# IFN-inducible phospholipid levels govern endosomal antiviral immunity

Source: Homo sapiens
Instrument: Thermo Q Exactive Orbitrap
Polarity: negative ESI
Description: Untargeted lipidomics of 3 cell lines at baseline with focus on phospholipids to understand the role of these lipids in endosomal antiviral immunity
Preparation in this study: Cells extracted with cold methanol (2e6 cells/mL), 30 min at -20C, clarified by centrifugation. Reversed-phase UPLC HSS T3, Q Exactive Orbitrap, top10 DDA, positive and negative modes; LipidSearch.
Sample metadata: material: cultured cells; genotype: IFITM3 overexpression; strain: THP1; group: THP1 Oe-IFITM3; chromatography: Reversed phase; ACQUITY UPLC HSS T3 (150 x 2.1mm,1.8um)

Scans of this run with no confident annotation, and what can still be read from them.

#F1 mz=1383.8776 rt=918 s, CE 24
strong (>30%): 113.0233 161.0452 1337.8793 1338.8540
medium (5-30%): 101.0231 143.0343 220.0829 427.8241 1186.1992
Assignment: Best ion formula, uncertain: C69H127N2O25-. This ion alone may not settle the call.

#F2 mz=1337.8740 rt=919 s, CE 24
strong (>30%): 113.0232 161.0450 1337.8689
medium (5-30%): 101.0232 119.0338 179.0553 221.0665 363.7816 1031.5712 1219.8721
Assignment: Ion C68H125N2O23-, likely [M-H]- of C68H126N2O23; structure open.

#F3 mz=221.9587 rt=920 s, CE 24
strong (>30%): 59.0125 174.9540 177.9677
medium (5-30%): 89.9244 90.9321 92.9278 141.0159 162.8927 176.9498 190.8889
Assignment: Likely inorganic or metal-containing ion. (p = 0.80)

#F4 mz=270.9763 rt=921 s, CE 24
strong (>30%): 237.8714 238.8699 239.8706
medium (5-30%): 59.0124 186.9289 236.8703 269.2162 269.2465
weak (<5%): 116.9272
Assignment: Likely inorganic or metal-containing ion. (p = 0.80)

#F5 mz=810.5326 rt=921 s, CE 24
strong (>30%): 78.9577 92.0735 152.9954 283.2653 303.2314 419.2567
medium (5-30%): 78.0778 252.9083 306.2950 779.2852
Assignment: Ion C44H77NO10P-, likely [M-H]- of C44H78NO10P; structure open.

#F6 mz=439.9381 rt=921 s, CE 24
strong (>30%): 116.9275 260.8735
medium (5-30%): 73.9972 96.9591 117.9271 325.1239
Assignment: Likely inorganic or metal-containing ion. (p = 0.65)

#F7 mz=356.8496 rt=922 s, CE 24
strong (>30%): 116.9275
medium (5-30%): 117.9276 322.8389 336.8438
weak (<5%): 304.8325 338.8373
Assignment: Likely inorganic or metal-containing ion. (p = 0.80)

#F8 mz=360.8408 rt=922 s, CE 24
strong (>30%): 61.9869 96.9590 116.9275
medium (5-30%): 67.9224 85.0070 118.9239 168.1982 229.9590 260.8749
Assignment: Likely inorganic or metal-containing ion. (p = 0.65)
